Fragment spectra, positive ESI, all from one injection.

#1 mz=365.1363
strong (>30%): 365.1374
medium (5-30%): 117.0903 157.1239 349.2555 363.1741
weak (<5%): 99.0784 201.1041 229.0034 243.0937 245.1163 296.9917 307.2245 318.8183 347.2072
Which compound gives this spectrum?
Ion formula probably C20H22NaO5+. Another ion of the same compound would help confirm this. Eluted at 4.3 min.

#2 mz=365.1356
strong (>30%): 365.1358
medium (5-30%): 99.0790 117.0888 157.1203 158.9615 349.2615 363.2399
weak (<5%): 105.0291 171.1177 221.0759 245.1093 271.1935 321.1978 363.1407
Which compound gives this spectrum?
Ion formula probably C20H22NaO5+. Another ion of the same compound would help confirm this. Eluted at 4.3 min.

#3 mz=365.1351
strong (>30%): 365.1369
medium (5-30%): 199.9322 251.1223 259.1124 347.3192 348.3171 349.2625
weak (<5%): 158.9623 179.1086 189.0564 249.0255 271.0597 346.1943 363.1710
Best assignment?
Ion formula probably C20H22NaO5+. Another ion of the same compound would help confirm this. Eluted at 4.3 min.

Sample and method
Mass spectrometer: maXis
Run type: blank
Project: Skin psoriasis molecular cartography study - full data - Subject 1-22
Tags: Skin, Psoriasis
